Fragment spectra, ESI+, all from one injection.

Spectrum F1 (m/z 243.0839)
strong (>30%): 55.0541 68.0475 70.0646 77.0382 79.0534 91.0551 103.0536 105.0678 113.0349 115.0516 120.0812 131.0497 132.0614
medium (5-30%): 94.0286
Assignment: Low-mass fragments fit 120.0812 C8H10N+, 70.0646 C4H8N+, 55.0541 C4H7+. Often a marker: 120.0812 (phenylalanine immonium), 70.0646 (proline immonium); isomers are possible. Formula: undetermined. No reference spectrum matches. Observed at 80 s.

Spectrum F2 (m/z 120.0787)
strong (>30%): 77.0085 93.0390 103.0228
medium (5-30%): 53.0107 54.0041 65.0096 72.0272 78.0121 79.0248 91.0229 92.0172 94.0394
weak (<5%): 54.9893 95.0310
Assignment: Tentative composition C6H11NNa+. This ion alone may not settle the call. Observed at 82 s.

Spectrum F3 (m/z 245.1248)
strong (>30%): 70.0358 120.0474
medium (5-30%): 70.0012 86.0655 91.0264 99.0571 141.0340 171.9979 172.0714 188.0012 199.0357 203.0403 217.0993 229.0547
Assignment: Tentative composition C14H17N2O2+. This scan alone may not settle the call. Observed at 77 s.

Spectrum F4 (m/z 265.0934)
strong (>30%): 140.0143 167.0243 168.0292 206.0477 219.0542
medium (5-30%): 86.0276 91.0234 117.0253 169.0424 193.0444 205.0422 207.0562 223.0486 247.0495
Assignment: [M+H]+ of C16H12N2O2; best candidate, uncertain: Perlolyrine, OCc1ccc(-c2nccc3c2[nH]c2ccccc23)o1. This scan alone may not settle the call. Observed at 77 s.
Peak formulas, by exact mass: 207.0562 C13H7N2O+ (loss of C3H6O); 223.0486 C13H7N2O2+ (loss of C3H6)
Chance of each structure for C16H12N2O2 [M+H]+: Perlolyrine, OCc1ccc(-c2nccc3c2[nH]c2ccccc23)o1: 0.53; none of these: 0.47

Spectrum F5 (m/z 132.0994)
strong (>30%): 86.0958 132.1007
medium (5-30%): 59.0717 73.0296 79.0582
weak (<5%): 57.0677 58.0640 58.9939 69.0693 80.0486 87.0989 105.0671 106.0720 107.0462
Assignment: Low-mass fragments fit 86.0958 C5H12N+. Often a marker: 86.0958 (leucine or isoleucine immonium); isomers are possible. Formula: undetermined. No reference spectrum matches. Observed at 85 s.

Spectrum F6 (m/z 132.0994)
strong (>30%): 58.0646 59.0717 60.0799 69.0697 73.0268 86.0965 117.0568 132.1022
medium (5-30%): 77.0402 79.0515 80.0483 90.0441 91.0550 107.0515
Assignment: Precursor loses C3H9N to 73.0268. Low-mass fragments fit 73.0268 C3H5O2+, 60.0799 C3H10N+, 58.0646 C3H8N+. Formula: undetermined. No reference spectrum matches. Observed at 85 s.

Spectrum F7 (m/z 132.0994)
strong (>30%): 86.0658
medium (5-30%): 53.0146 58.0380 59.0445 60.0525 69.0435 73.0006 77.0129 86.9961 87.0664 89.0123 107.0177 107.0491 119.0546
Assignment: Formula: undetermined. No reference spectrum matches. Observed at 84 s.

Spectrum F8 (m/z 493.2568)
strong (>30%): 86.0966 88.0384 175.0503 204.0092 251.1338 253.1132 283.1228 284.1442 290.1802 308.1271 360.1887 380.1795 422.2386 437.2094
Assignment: Precursor loses C8H13NO5 to 290.1802. Low-mass fragments fit 88.0384 C3H6NO2+, 86.0966 C5H12N+. Often a marker: 86.0966 (leucine or isoleucine immonium); isomers are possible. Formula: undetermined. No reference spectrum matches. Observed at 81 s.

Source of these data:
Organism: Antarctic bacteria
Mass spectrometer: Agilent QTOF
Preparation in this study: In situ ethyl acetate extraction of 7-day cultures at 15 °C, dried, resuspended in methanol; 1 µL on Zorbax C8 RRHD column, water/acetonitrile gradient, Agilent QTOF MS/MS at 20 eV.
Medium: R2YE
Treatment: sodium nitroprusside (SNP)
Data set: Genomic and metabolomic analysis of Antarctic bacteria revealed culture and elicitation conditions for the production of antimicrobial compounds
Tags: Metabolome, Antarctic, Bacteria
